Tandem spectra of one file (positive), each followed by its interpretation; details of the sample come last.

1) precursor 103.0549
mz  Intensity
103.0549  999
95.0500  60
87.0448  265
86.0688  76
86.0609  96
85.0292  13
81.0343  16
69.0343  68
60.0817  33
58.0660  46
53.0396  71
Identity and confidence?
Not annotated. RT 2.3 min.

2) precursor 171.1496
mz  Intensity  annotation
171.1497  977  C9H19N2O+ precursor
154.1228  91  C9H16NO+ (NH3 lost)
154.0868  745
153.1027  55
153.0665  76
144.1019  55
144.0661  91
137.0602  447
136.0764  66
130.1232  53  C7H16NO+ (C2H3N lost)
130.0867  57
126.1281  127  C8H16N+ (CH3NO lost)
126.0920  351  C7H12NO+ (C2H7N lost)
126.0556  567
113.0968  256  C7H13O+ (C2H6N2 lost)
112.1127  142  C7H14N+ (C2H5NO lost)
112.0763  265  C6H10NO+ (C3H9N lost)
111.0563  79
111.0448  115
109.1018  79  C8H13+ (CH6N2O lost)
108.0814  73  C7H10N+ (C2H9NO lost)
100.0764  96  C5H10NO+ (C4H9N lost)
98.0607  191  C5H8NO+ (C4H11N lost)
94.0660  107  C6H8N+ (C3H11NO lost)
89.0717  999  C3H9N2O+ (C6H10 lost)
86.0608  115  C4H8NO+ (C5H11N lost)
84.0817  100  C5H10N+ (C4H9NO lost)
84.0452  66  C4H6NO+ (C5H13N lost)
83.0864  248  C6H11+ (C3H8N2O lost)
82.0659  83  C5H8N+ (C4H11NO lost)
81.0343  73  C5H5O+ (C4H14N2 lost)
72.0452  838  C3H6NO+ (C6H13N lost)
70.0660  117  C4H8N+
69.0344  70  C4H5O+
67.0551  60  C5H7+
55.0552  102  C4H7+
What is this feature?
C9H19N2O+; most likely C9H18N2O as [M+H]+. No structure assigned. RT 2.3 min.
Structure candidates for C9H18N2O [M+H]+, most likely first: 0.19 3-Cyclohexyl-1,1-dimethylurea, CN(C)C(=O)NC1CCCCC1 | 0.81 not listed

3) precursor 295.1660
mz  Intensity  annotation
295.1672  142  C15H23N2O4+ precursor
209.1295  59  C11H17N2O2+ (C4H6O2 lost)
190.1287  115
189.1241  999  C8H17N2O3+
184.0200  89
143.1185  98  C7H15N2O+
137.0600  45  C8H9O2+
127.0954  70
126.0919  969  C7H12NO+
121.0290  174  C7H5O2+
108.0532  76
107.0498  689  C7H7O+
88.0765  58  C4H10NO+
85.0850  40
84.0816  608  C5H10N+
72.0817  41  C4H10N+
70.0660  86  C4H8N+
What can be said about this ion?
[M+H]+ of C15H22N2O4; a weak lead is CC(=O)NC(CCCCNCc1ccccc1O)C(=O)O or something close to it. Likely class: Carboxylic acids and derivatives. RT 2.3 min.

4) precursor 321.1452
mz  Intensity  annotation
321.1449  999  C16H21N2O5+ precursor
304.1397  187
303.1349  517  C16H19N2O4+ (H2O lost)
286.1293  83
285.1236  118
276.1425  36
276.0993  47
275.1398  121  C15H19N2O3+ (CH2O2 lost)
259.1447  29  C15H19N2O2+ (CH2O3 lost)
258.1336  70
258.0880  34
257.1292  198  C15H17N2O2+ (CH2O2 + H2O lost)
236.1395  38
230.1366  26
229.1345  181  C14H17N2O+ (C2H4O4 lost)
215.1175  36
214.1097  23
212.1028  26
202.1102  24
201.1021  31
200.0949  26
189.1028  64  C11H13N2O+
186.0769  39  C8H12NO4+
180.1021  31  C10H14NO2+
164.0710  23  C9H10NO2+
163.0757  27  C10H11O2+
160.0765  44  C10H10NO+
137.0601  38  C8H9O2+
125.0474  38
116.1073  22  C6H14NO+
111.0445  25  C6H7O2+
107.0496  31  C7H7O+
72.0815  32  C4H10N+
70.0658  31  C4H8N+
60.0566  55
Annotation?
C16H21N2O5+; most likely C16H20N2O5 as [M+H]+. No structure assigned. A better scan would help confirm this. RT 2.3 min.

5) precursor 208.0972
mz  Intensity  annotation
208.0971  999  C11H14NO3+ precursor
192.1020  131
192.0653  210
191.1186  94
191.0845  278
191.0693  110
190.0865  175  C11H12NO2+ (H2O lost)
181.0607  93
180.1026  103  C10H14NO2+ (CO lost)
177.0550  281  C10H9O3+ (CH5N lost)
174.0550  79  C10H8NO2+ (CH6O lost)
166.0866  74  C9H12NO2+ (C2H2O lost)
164.0709  180  C9H10NO2+ (C2H4O lost)
163.1230  89
163.0853  114
162.0917  306  C10H12NO+ (CH2O2 lost)
150.0556  110  C8H8NO2+ (C3H6O lost)
149.0713  101
149.0599  215  C9H9O2+ (C2H5NO lost)
148.0756  77  C9H10NO+ (C2H4O2 lost)
146.0599  157  C9H8NO+ (C2H6O2 lost)
145.0653  283  C10H9O+ (CH5NO2 lost)
136.0760  162  C8H10NO+ (C3H4O2 lost)
134.0965  77  C9H12N+ (C2H2O3 lost)
134.0604  77  C8H8NO+ (C3H6O2 lost)
131.0495  121  C9H7O+ (C2H7NO2 lost)
121.0846  205
121.0654  155  C8H9O+ (C3H5NO2 lost)
120.0815  170  C8H10N+ (C3H4O3 lost)
118.0658  117  C8H8N+ (C3H6O3 lost)
107.0499  168  C7H7O+
103.0551  99  C8H7+
94.0660  284  C6H8N+
91.0548  77  C7H7+
87.0446  72  C4H7O2+
81.0340  76  C5H5O+
Best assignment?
C11H14NO3+; most likely C11H13NO3 as [M+H]+. No structure assigned. RT 2.3 min.

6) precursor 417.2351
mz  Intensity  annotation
417.2361  511  C18H33N4O7+ precursor
400.2219  49
329.1839  54  C14H25N4O5+ (C4H8O2 lost)
262.1396  50
260.1613  171  C11H22N3O4+
258.1447  69
246.1443  65
219.0971  48
199.1444  54  C10H19N2O2+
173.1292  49  C8H17N2O2+
172.0975  460  C8H14NO3+
171.1497  59  C9H19N2O+
171.1133  460  C8H15N2O2+
166.0868  662  C9H12NO2+
155.0904  54
154.0868  866  C8H12NO2+
153.1017  57
147.0770  824  C5H11N2O3+
145.0974  153  C6H13N2O2+
144.1022  118  C7H14NO2+
137.0606  107  C8H9O2+
130.0504  462  C5H8NO3+
129.1026  282  C6H13N2O+
126.0920  60  C7H12NO+
120.0813  713  C8H10N+
110.0720  64  C5H8N3+
107.0499  69  C7H7O+
102.0555  52  C4H8NO2+
100.0759  50  C5H10NO+
86.0973  999  C5H12N+
84.0813  171  C5H10N+
84.0450  193  C4H6NO+
74.0607  178  C3H8NO+
72.0816  553  C4H10N+
70.0659  276  C4H8N+
60.0454  49  C2H6NO+
Best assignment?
Best ion formula, uncertain: C18H33N4O7+. This spectrum alone may not be enough to confirm it. RT 2.4 min.

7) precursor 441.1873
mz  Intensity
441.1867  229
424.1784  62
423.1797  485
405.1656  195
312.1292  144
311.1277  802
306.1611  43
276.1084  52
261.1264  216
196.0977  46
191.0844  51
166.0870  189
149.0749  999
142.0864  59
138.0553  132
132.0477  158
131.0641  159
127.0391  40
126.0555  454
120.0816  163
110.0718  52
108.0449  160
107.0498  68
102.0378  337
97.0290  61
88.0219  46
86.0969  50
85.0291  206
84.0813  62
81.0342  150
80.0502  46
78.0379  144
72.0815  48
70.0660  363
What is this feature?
Small ions: 138.0553 C7H8NO2+, 126.0555 C6H8NO2+, 120.0816 C8H10N+, 110.0718 C5H8N3+, 108.0449 C6H6NO+, 107.0498 C7H7O+, 97.0290 C5H5O2+, 85.0291 C4H5O2+, 84.0813 C5H10N+, 81.0342 C5H5O+. RT 2.4 min.

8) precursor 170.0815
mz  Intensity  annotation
170.0816  399  C8H12NO3+ precursor
153.1027  48
153.0663  93
152.0900  78
152.0712  427  C8H10NO2+ (H2O lost)
146.9615  46
142.0866  68  C7H12NO2+ (CO lost)
139.0399  53  C7H7O3+ (CH5N lost)
134.0606  117  C8H8NO+ (2 H2O lost)
128.0711  107  C6H10NO2+ (C2H2O lost)
125.0601  90  C7H9O2+ (CH3NO lost)
124.1128  58
124.0762  279  C7H10NO+ (CH2O2 lost)
111.0809  82  C7H11O+ (CHNO2 lost)
111.0561  98
111.0446  162  C6H7O2+ (C2H5NO lost)
110.0607  140  C6H8NO+ (C2H4O2 lost)
107.0860  46
101.0796  44
100.0764  520  C5H10NO+ (C3H2O2 lost)
97.0657  79  C6H9O+ (C2H3NO2 lost)
96.0814  46  C6H10N+ (C2H2O3 lost)
96.0452  72  C5H6NO+ (C3H6O2 lost)
93.0579  49
89.0717  999
83.0863  192  C6H11+ (C2HNO3 lost)
83.0499  63  C5H7O+ (C3H5NO2 lost)
82.0659  59  C5H8N+ (C3H4O3 lost)
81.0706  55  C6H9+ (C2H3NO3 lost)
79.0549  54  C6H7+ (C2H5NO3 lost)
72.0452  767  C3H6NO+ (C5H6O2 lost)
71.0500  72  C4H7O+ (C4H5NO2 lost)
70.0660  154  C4H8N+
69.0707  103  C5H9+
58.0661  438  C3H8N+
55.0551  88  C4H7+
What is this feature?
Composition C8H12NO3+; not identified further. RT 2.4 min.

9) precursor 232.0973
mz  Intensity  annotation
215.0811  53
214.1448  45
176.0921  41
159.0922  114
154.0866  68
151.0758  49  C9H11O2+ (C4H3NO lost)
127.0590  74
127.0506  74
126.0918  97
126.0555  859  C6H8NO2+
108.0530  81
108.0450  283  C6H6NO+
107.0498  999  C7H7O+
86.0608  49  C4H8NO+
Which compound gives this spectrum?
C13H14NO3+; most likely C13H13NO3 as [M+H]+. No structure assigned. RT 2.4 min.

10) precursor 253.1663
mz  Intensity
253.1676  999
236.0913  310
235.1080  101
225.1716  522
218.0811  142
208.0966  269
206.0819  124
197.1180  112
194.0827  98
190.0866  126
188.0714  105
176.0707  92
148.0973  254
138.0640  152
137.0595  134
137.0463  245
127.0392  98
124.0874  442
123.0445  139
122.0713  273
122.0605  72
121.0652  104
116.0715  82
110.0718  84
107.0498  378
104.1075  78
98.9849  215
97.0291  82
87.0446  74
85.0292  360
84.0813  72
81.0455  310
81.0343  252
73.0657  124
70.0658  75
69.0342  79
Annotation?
Precursor loses CO to 225.1716. Small ions: 137.0463 C5H5N4O+, 124.0874 C6H10N3+, 122.0605 C7H8NO+, 116.0715 C5H10NO2+, 110.0718 C5H8N3+, 104.1075 C5H14NO+, 84.0813 C5H10N+, 81.0455 C4H5N2+, 73.0657 C4H9O+, 70.0658 C4H8N+. Ranked ion formulas (unconfirmed): C12H21N4O2+, score 0.38. RT 2.4 min.

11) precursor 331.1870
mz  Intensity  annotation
331.1893  182  C15H27N2O6+ precursor
314.1794  67
314.1247  97
313.1763  307
313.1383  209
295.1659  63  C15H23N2O4+ (2 H2O lost)
295.1274  78
204.1235  168  C9H18NO4+
186.1131  157  C9H16NO3+
185.1291  102  C9H17N2O2+
174.0481  92
173.0450  484  C7H9O5+
157.1338  173  C8H17N2O+
147.0768  89  C5H11N2O3+
140.1072  119  C8H14NO+
133.0846  78
129.0743  86
128.0712  999  C6H10NO2+
127.0393  98  C6H7O3+
122.0970  63  C8H12N+
120.0810  75  C8H10N+
107.0498  337  C7H7O+
99.0446  97  C5H7O2+
98.9847  270
97.0766  62  C5H9N2+
97.0289  87  C5H5O2+
95.0860  87  C7H11+
86.0972  306  C5H12N+
86.0608  825  C4H8NO+
85.0290  93  C4H5O2+
84.0816  110  C5H10N+
81.0343  105  C5H5O+
74.0244  122  C2H4NO2+
72.0816  151  C4H10N+
70.0659  68  C4H8N+
69.0344  188  C4H5O+
What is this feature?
Best ion formula, uncertain: C15H27N2O6+. RT 2.4 min.

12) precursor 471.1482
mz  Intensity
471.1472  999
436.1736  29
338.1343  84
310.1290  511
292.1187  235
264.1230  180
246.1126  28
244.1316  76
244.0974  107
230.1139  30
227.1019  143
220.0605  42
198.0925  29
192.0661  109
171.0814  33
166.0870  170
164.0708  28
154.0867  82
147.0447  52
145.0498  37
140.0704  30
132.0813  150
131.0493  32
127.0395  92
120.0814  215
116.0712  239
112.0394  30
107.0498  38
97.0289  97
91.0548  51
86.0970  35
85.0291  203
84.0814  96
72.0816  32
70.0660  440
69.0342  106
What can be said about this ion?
Small ions: 154.0867 C8H12NO2+, 132.0813 C9H10N+, 127.0395 C6H7O3+, 120.0814 C8H10N+, 116.0712 C5H10NO2+, 112.0394 C5H6NO2+, 107.0498 C7H7O+, 97.0289 C5H5O2+, 91.0548 C7H7+, 86.0970 C5H12N+, 85.0291 C4H5O2+, 84.0814 C5H10N+, 72.0816 C4H10N+, 70.0660 C4H8N+, 69.0342 C4H5O+. RT 2.4 min.

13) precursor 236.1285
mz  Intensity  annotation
236.1291  50  C13H18NO3+ precursor
131.0903  95
130.0868  973  C6H12NO2+
108.0532  118
107.0498  999  C7H7O+
84.0815  242  C5H10N+
Annotation?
C13H18NO3+; most likely C13H17NO3 as [M+H]+. No structure assigned. RT 2.4 min.

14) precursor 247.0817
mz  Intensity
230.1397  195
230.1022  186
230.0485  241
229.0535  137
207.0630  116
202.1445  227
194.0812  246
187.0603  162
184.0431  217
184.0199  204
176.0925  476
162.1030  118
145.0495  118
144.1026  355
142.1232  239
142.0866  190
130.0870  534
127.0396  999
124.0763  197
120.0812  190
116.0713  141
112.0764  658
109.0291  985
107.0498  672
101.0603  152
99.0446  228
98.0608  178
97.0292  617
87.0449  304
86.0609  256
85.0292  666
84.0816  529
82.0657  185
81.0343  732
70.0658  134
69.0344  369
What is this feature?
Precursor loses C2H4O2 to 187.0603, C6H10O5 to 85.0292. Small ions: 142.0866 C7H12NO2+, 127.0396 C6H7O3+, 124.0763 C7H10NO+, 120.0812 C8H10N+, 116.0713 C5H10NO2+, 112.0764 C6H10NO+, 109.0291 C6H5O2+, 107.0498 C7H7O+, 101.0603 C5H9O2+, 99.0446 C5H7O2+, 98.0608 C5H8NO+, 97.0292 C5H5O2+, 87.0449 C4H7O2+, 86.0609 C4H8NO+, 85.0292 C4H5O2+, 84.0816 C5H10N+, 82.0657 C5H8N+, 81.0343 C5H5O+, 70.0658 C4H8N+. RT 2.4 min.

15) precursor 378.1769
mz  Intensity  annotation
378.1725  56
361.1979  73
343.1877  112
295.1661  261
216.1245  84  C10H18NO4+
181.0866  200  C10H13O3+
150.0919  151  C9H12NO+
138.0638  82
137.0602  999  C8H9O2+
128.0712  74
85.0291  61  C4H5O2+
84.0816  47
72.0817  181
70.0660  57
Annotation?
Best ion formula, uncertain: C16H28NO9+. RT 2.4 min.
Structure candidates for C16H24O9 [M+NH4]+, most likely first: 0.18 COc1cc(OC2OC(CO)C(O)C(O)C2O)ccc1CC(O)CO | 0.03 COc1cc(CC(O)CO)ccc1OC1OC(CO)C(O)C(O)C1O | 0.79 not listed

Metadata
Sample origin: Cyrtopodium glutiniferum
MS platform: Q Exactive Plus
Preparation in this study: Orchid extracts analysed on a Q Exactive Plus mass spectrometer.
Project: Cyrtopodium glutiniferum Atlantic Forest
